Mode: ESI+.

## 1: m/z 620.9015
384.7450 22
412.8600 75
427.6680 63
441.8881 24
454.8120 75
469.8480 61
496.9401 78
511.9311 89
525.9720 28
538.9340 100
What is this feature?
Likely inorganic or metal-containing ion. RT 39.6 min.

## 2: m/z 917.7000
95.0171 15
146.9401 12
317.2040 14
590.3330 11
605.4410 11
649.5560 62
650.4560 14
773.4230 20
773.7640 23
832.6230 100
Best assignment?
Best ion formula, uncertain: C57H98KO6+. Another ion of the same compound would help confirm this. Some main peaks are unassigned, so the spectrum may be mixed. RT 39.6 min.

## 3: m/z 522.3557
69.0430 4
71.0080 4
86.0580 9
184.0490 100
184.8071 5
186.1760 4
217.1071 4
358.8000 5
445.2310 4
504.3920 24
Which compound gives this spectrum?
Best ion formula, uncertain: C26H53NO7P+. RT 39.6 min.

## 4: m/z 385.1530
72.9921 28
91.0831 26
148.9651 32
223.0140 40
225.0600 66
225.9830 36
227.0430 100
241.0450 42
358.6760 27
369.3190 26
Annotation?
Not annotated. RT 39.7 min.

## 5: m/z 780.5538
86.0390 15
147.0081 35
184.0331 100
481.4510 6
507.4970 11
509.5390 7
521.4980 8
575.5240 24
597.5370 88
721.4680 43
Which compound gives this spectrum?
Probably PC 34:2, C42H80NO8P, as [M+Na]+. Another ion of the same compound would help confirm this. RT 39.6 min.
Fragment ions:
597.5370 = C37H74O3P+

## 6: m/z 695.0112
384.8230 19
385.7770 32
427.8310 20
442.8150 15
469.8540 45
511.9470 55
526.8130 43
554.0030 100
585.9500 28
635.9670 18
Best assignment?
Likely inorganic or metal-containing ion. RT 39.6 min.

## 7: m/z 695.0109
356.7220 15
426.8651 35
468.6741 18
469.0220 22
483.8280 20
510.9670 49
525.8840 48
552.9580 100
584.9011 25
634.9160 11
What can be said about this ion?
Likely inorganic or metal-containing ion. RT 39.6 min.

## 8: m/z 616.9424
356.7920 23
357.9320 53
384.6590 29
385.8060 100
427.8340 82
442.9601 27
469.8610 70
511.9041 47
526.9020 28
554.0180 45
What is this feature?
Likely inorganic or metal-containing ion. RT 39.6 min.

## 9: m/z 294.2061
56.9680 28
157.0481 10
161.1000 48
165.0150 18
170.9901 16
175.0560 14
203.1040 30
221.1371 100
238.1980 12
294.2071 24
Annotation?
Best ion formula, uncertain: C17H28NO3+. Some main peaks are unassigned, so the spectrum may be mixed. RT 39.6 min.

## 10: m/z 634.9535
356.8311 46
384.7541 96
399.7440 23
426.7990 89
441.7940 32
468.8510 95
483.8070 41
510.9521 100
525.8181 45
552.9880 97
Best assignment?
Likely inorganic or metal-containing ion. RT 39.6 min.

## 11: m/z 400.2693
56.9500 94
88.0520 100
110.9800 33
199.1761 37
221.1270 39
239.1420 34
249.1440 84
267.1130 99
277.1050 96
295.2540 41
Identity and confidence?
Best ion formula, uncertain: C21H38NO6+. Some main peaks are unassigned, so the spectrum may be mixed. RT 39.6 min.

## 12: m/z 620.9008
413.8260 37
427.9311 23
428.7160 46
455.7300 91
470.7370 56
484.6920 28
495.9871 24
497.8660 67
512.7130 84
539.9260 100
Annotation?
Likely inorganic or metal-containing ion. RT 39.7 min.

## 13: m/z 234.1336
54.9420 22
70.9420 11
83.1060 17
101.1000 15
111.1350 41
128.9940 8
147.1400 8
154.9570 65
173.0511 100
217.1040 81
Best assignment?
Best ion formula, uncertain: C10H20NO5+. Some main peaks are unassigned, so the spectrum may be mixed. RT 39.6 min.

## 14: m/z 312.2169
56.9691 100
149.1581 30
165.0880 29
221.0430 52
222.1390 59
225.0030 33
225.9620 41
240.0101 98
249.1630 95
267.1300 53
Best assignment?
Best ion formula, uncertain: C17H30NO4+. Some main peaks are unassigned, so the spectrum may be mixed. RT 39.6 min.

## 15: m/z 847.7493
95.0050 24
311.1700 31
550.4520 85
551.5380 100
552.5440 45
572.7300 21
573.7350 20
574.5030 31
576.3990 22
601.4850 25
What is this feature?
Best ion formula, uncertain: C52H99N2O6+. Another ion of the same compound would help confirm this. RT 39.6 min.

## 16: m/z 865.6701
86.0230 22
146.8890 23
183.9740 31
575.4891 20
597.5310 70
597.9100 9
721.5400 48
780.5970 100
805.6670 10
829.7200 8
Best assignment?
Best ion formula, uncertain: C53H94KO6+. Another ion of the same compound would help confirm this. Some main peaks are unassigned, so the spectrum may be mixed. RT 39.6 min.

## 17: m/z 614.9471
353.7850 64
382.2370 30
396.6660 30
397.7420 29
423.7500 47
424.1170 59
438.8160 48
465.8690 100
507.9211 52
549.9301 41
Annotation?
Likely inorganic or metal-containing ion. RT 39.6 min.

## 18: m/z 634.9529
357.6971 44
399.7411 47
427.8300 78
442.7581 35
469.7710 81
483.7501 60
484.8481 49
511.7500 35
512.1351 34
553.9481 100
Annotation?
Likely inorganic or metal-containing ion. RT 39.6 min.

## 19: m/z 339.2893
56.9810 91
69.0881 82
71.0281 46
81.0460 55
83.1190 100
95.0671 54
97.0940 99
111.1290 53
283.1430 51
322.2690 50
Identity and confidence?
No annotation. RT 39.6 min.

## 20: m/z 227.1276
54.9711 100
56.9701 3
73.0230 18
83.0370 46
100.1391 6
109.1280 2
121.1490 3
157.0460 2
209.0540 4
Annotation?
The ion is C12H19O4+. This scan alone may not settle the call. Some main peaks are unassigned, so the spectrum may be mixed. RT 39.6 min.

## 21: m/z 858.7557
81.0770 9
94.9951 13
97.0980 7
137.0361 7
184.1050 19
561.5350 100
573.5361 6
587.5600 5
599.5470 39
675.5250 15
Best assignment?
Best ion formula, uncertain: C54H100NO6+. RT 39.6 min.

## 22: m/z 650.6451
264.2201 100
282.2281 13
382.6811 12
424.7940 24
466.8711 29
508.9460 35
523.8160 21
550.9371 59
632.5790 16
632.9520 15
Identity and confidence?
Likely inorganic or metal-containing ion. RT 39.6 min.

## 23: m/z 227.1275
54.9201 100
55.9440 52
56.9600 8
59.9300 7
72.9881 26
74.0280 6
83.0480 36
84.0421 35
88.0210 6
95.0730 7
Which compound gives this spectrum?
The ion is C12H19O4+. This scan alone may not settle the call. Some main peaks are unassigned, so the spectrum may be mixed. RT 39.6 min.

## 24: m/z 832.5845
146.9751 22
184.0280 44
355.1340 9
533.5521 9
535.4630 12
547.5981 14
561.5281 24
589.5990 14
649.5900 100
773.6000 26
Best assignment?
Best ion formula, uncertain: C48H83NO8P+. This scan alone may not settle the call. RT 39.6 min.
Fragment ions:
184.0280 = C8H9O3P+•
649.5900 = C45H77O2+

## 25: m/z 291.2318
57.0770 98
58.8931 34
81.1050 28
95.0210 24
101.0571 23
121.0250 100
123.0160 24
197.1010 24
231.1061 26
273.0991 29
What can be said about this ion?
Best ion formula, uncertain: C19H31O2+. Some main peaks are unassigned, so the spectrum may be mixed. RT 39.6 min.

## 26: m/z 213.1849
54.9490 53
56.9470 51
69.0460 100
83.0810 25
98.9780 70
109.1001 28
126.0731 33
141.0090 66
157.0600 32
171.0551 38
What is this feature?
Best ion formula, uncertain: C13H25O2+. Some main peaks are unassigned, so the spectrum may be mixed. RT 39.6 min.

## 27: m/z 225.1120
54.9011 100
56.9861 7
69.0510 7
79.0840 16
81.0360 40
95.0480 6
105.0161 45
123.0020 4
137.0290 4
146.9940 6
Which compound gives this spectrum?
The ion is C12H17O4+. This scan alone may not settle the call. Some main peaks are unassigned, so the spectrum may be mixed. RT 39.6 min.

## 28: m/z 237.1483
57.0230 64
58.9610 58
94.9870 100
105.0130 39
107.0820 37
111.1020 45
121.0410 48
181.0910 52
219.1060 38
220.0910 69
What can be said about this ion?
Best ion formula, uncertain: C14H21O3+. This scan alone may not settle the call. Some main peaks are unassigned, so the spectrum may be mixed. RT 39.6 min.

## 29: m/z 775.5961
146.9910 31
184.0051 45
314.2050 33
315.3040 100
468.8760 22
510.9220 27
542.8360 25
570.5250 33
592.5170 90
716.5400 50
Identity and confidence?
Probably PC 34:2, C42H80NO8P, as [M+NH4]+. RT 39.6 min.

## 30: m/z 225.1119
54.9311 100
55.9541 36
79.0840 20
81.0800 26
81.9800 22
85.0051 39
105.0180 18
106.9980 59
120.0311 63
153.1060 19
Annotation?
The ion is C12H17O4+. This scan alone may not settle the call. Some main peaks are unassigned, so the spectrum may be mixed. RT 39.6 min.

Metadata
Species: Homo sapiens
MS platform: Orbitrap Eclipse
Material: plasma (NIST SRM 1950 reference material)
Method: MS/MS in quadrupole linear ion trap
Project: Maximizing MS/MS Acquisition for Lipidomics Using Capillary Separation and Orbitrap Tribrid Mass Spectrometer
Keywords: lipidomics, nanoLC, tribrid instrument
